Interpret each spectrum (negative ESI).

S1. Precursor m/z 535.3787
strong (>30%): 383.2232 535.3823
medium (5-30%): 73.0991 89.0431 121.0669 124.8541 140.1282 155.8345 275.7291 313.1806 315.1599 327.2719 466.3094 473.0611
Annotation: Tentative composition C35H51O4-. Confidence 0.79.
Candidates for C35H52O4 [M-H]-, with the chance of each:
  0.38 hyperforin, CC(C)=CCCC1(C)C(CC=C(C)C)CC2(CC=C(C)C)C(=O)C1(C(=O)C(C)C)C(=O)C(CC=C(C)C)=C2O
  0.62 other
Assigned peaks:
  121.0669 C8H9O-
  313.1806 C20H25O3-
  315.1599 C19H23O4-
  383.2232 C24H31O4-
  466.3094 C30H42O4-•
  535.3823 precursor

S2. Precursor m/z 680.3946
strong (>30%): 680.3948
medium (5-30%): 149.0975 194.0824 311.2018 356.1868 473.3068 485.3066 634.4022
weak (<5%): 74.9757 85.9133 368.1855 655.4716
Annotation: [M-H]- of C43H55NO6, probably CC(C)(C)c1ccc(O)c(Cc2cc(C(C)(C)C)cc(Cc3cc(C(C)(C)C)cc(Cc4cc(C(C)(C)C)cc([N+](=O)[O-])c4O)c3O)c2O)c1. Likely class: Benzene and substituted derivatives. Confidence 0.71.
Candidates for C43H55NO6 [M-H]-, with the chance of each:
  0.71 CC(C)(C)c1ccc(O)c(Cc2cc(C(C)(C)C)cc(Cc3cc(C(C)(C)C)cc(Cc4cc(C(C)(C)C)cc([N+](=O)[O-])c4O)c3O)c2O)c1
  0.29 other
Assigned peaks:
  149.0975 C10H13O-
  194.0824 C10H12NO3-
  311.2018 C21H27O2-
  356.1868 C21H26NO4-
  473.3068 C32H41O3-
  485.3066 C33H41O3-
  680.3948 precursor

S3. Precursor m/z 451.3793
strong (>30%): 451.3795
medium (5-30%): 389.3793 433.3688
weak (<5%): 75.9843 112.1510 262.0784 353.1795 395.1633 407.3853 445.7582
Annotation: Tentatively the lipid FA 28:2;O2 (C28H52O4, [M-H]-). Confidence 0.56.
Assigned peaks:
  389.3793 C27H49O- loss of CH2O3
  433.3688 C28H49O3- loss of H2O
  451.3795 precursor

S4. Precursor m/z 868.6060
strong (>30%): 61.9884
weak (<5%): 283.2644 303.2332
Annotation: Tentative composition C48H87NO10P-. Likely class: Glycerophospholipids. Confidence 0.74.

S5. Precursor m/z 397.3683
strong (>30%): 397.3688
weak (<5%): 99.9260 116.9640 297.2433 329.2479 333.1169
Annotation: Ion formula C25H49O3-; adduct and structure open.

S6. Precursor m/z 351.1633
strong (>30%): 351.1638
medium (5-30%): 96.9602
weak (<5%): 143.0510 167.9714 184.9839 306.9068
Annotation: Tentative composition C19H27O4S-. Confidence 0.64.
Candidates, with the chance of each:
  0.30 epiandrosterone sulfate, CC12CCC3C(CCC4CC(OS(=O)(=O)O)CCC43C)C1CCC2=O as [M-H-H2O]-
  0.05 CC12C=CCC1C1CC=C3CC(OS(=O)(=O)O)CCC3(C)C1CC2 as [M-H]-
  0.65 other
Assigned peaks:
  96.9602 HO4S-
  143.0510 C10H7O-
  351.1638 precursor

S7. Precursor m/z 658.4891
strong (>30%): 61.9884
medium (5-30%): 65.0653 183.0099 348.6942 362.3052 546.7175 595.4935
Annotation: Candidate ion formulas, none certain: C36H68NO9-, score 0.57.

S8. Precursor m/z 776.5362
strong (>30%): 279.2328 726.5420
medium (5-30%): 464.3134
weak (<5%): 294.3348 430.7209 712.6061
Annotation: Tentative composition C42H80ClNO7P-. Confidence 0.63.
Assigned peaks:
  279.2328 C18H31O2-
  464.3134 C23H47NO6P-
